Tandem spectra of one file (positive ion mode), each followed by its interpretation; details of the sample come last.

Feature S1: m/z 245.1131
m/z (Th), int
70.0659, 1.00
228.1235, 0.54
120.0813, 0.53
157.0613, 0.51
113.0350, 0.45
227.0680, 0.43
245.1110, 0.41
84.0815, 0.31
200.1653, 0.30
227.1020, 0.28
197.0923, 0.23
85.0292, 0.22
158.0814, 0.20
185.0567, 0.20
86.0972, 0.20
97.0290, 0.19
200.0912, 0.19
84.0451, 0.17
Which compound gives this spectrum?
C10H17N2O5+; most likely C10H16N2O5 as [M+H]+. No structure assigned. Likely class: Carboxylic acids and derivatives. tR 4.1 min.
Annotated peaks: 197.0923 C9H13N2O3+ (loss of CH4O2) | 185.0567 C7H9N2O4+ (loss of C3H8O) | 158.0814 C7H12NO3+ (loss of C3H5NO2) | 157.0613 C6H9N2O3+ (loss of C4H8O2) | 120.0813 C8H10N+ | 113.0350 C4H5N2O2+ | 97.0290 C5H5O2+ | 86.0972 C5H12N+ | 85.0292 C4H5O2+ | 84.0815 C5H10N+ | 84.0451 C4H6NO+ | 70.0659 C4H8N+

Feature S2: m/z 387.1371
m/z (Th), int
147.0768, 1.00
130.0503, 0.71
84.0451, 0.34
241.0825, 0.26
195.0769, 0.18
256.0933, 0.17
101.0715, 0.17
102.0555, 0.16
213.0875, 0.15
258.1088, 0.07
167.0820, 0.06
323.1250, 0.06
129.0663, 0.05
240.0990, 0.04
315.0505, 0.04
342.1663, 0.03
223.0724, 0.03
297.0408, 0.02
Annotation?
Candidate ion formulas, none certain: C20H23N2O4S+, score 0.82; C14H24N2NaO9+, score 0.11. If right, neutral C20H22N2O4S, [M+H]+. Assuming C20H23N2O4S+: fragments: 213.0875 C9H13N2O4+, 195.0769 C9H11N2O3+, 167.0820 C8H11N2O2+, 147.0768 C5H11N2O3+, 130.0503 C5H8NO3+, 129.0663 C5H9N2O2+, 102.0555 C4H8NO2+, 101.0715 C4H9N2O+, 84.0451 C4H6NO+. tR 4.1 min.

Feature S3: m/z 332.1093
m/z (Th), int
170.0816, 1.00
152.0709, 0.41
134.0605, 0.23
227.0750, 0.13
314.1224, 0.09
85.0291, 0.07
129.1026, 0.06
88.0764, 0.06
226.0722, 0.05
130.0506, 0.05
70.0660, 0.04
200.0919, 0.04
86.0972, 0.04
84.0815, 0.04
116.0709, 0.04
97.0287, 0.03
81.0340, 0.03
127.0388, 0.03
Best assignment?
Fragments with one fitting formula: 170.0816 C8H12NO3+, 152.0709 C8H10NO2+, 129.1026 C6H13N2O+, 88.0764 C4H10NO+, 85.0291 C4H5O2+. Candidate ion formulas, none certain: C13H22N3O3S2+, score 0.31; C12H18N3O8+, score 0.11. tR 4.1 min.

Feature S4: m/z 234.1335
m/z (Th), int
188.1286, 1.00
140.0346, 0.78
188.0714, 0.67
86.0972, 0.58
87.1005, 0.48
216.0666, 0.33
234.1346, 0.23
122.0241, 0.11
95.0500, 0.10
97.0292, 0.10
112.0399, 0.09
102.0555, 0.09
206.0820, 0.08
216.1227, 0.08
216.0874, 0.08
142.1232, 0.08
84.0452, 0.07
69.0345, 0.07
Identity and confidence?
Tentatively CC(C)CC(NC(C(=O)O)C(C)O)C(=O)O or a related isomer (C10H19NO5, [M+H]+). Much of the strong signal is not assigned to this ion. tR 4.1 min.

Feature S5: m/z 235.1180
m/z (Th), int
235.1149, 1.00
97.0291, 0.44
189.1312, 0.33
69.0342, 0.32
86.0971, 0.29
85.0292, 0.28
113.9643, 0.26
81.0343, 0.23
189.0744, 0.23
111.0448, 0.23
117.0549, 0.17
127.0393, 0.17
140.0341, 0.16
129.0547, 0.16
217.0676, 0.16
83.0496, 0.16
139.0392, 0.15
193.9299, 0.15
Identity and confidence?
Fragments with one fitting formula: 117.0549 C5H9O3+, 86.0971 C5H12N+, 85.0292 C4H5O2+, 83.0496 C5H7O+, 69.0342 C4H5O+. tR 4.1 min.

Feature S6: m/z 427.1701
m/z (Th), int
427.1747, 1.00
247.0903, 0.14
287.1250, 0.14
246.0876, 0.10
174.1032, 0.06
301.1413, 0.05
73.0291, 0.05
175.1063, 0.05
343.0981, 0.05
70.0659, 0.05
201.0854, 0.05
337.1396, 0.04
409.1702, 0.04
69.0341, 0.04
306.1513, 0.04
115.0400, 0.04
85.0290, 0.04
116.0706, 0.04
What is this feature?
Fragments with one fitting formula: 174.1032 C10H12N3+, 116.0706 C5H10NO2+, 115.0400 C5H7O3+, 85.0290 C4H5O2+, 73.0291 C3H5O2+, 70.0659 C4H8N+, 69.0341 C4H5O+. tR 4.1 min.

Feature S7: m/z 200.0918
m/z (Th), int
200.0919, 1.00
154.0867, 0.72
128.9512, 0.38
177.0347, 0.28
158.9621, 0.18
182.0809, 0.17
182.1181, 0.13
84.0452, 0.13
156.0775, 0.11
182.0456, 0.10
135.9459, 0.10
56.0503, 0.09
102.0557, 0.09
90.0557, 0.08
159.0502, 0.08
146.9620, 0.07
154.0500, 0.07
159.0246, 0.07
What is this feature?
Ion formula C9H14NO4+; adduct and structure open. tR 4.1 min.

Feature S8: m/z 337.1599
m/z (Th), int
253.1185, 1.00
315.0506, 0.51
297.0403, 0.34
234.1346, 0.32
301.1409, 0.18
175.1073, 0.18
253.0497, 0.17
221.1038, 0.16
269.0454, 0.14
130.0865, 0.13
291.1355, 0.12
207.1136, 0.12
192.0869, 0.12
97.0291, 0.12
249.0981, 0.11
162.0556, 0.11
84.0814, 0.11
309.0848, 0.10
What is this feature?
C13H25N2O8+; most likely C13H24N2O8 as [M+H]+. No structure assigned. A better scan would help confirm this. tR 4.1 min.
Annotated peaks: 301.1409 C13H21N2O6+ (loss of 2 H2O) | 253.1185 C12H17N2O4+ (loss of CH8O4) | 249.0981 C10H17O7+ (loss of C3H8N2O) | 234.1346 C10H20NO5+ | 221.1038 C9H17O6+ | 207.1136 C11H15N2O2+ | 192.0869 C7H14NO5+ | 162.0556 C9H8NO2+ | 130.0865 C6H12NO2+ | 97.0291 C5H5O2+ | 84.0814 C5H10N+

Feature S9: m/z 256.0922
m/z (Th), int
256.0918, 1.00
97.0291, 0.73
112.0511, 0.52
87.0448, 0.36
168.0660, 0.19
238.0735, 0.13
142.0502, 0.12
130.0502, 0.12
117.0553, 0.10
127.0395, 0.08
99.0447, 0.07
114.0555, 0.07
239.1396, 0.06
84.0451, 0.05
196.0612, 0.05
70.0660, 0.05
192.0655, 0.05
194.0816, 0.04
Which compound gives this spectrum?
Fragments with one fitting formula: 168.0660 C8H10NO3+, 142.0502 C6H8NO3+, 130.0502 C5H8NO3+, 127.0395 C6H7O3+, 117.0553 C5H9O3+, 114.0555 C5H8NO2+, 112.0511 C4H6N3O+, 99.0447 C5H7O2+, 97.0291 C5H5O2+, 87.0448 C4H7O2+, 84.0451 C4H6NO+, 70.0660 C4H8N+. Candidate ion formulas, none certain: C10H14N3O5+, score 0.20. tR 4.1 min.

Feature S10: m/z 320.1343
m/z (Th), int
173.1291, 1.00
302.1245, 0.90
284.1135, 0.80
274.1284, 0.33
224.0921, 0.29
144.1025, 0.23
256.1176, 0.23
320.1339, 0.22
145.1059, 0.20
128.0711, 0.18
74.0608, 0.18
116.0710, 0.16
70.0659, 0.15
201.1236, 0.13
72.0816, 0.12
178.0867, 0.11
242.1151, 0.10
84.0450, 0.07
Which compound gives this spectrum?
C13H22NO8+; most likely C13H21NO8 as [M+H]+. No structure assigned. Likely class: Carboxylic acids and derivatives. tR 4.1 min.
Annotated peaks: 320.1339 precursor | 302.1245 C13H20NO7+ (loss of H2O) | 284.1135 C13H18NO6+ (loss of 2 H2O) | 242.1151 C12H18O5+• | 224.0921 C11H14NO4+ (loss of C2H8O4) | 178.0867 C10H12NO2+ | 144.1025 C7H14NO2+ | 128.0711 C6H10NO2+ | 116.0710 C5H10NO2+ | 84.0450 C4H6NO+ | 74.0608 C3H8NO+ | 72.0816 C4H10N+ | 70.0659 C4H8N+

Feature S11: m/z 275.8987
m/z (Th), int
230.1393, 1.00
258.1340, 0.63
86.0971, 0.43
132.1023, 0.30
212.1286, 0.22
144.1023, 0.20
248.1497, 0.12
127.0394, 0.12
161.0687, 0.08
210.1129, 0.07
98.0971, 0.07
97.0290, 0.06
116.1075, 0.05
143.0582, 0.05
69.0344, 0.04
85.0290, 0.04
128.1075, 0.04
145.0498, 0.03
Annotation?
No annotation. tR 4.1 min.

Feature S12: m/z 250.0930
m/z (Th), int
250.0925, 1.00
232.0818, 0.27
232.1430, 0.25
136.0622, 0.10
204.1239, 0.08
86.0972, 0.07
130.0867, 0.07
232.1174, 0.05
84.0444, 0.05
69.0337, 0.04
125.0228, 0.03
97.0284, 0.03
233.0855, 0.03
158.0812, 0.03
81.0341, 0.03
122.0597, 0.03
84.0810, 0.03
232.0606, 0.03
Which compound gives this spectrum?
Fragments with one fitting formula: 136.0622 C5H6N5+, 130.0867 C6H12NO2+, 86.0972 C5H12N+, 84.0810 C5H10N+, 84.0444 C4H6NO+, 81.0341 C5H5O+, 69.0337 C4H5O+. tR 4.1 min.

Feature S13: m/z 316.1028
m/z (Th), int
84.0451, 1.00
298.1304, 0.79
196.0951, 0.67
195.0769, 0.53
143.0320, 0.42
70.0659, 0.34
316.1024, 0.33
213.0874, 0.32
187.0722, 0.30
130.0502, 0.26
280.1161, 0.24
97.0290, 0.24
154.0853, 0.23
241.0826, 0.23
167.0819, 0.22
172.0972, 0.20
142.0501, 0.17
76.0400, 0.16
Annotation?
Ion formula probably C13H18NO8+. Another ion of the same compound would help confirm this. tR 4.1 min.

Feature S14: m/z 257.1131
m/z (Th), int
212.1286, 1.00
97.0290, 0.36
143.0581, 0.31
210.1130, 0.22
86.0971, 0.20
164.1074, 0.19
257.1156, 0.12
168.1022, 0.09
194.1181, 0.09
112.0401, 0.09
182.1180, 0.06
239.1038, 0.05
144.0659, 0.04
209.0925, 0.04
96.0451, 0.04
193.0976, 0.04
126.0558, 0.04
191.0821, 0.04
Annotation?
Fragments with one fitting formula: 112.0401 C5H6NO2+, 97.0290 C5H5O2+, 86.0971 C5H12N+. tR 4.1 min.

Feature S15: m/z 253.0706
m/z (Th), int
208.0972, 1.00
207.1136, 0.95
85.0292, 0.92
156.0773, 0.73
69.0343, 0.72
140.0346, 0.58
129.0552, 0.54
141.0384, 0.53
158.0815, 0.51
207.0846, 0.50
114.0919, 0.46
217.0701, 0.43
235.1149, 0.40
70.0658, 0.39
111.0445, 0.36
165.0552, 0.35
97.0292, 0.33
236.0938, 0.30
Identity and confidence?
Fragments with one fitting formula: 156.0773 C6H10N3O2+, 129.0552 C6H9O3+, 111.0445 C6H7O2+, 97.0292 C5H5O2+, 85.0292 C4H5O2+, 70.0658 C4H8N+, 69.0343 C4H5O+. tR 4.2 min.

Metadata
Source given for the study: cereal vinegar sediment (food)
MS platform: Q Exactive HF-X
Study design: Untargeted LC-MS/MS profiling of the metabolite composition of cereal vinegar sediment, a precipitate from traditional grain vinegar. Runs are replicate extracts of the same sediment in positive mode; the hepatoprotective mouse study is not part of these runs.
Sample: extract: 80% methanol; method: positive mode, HSS T3, Q Exactive HF-X; material: cereal vinegar sediment
Dataset: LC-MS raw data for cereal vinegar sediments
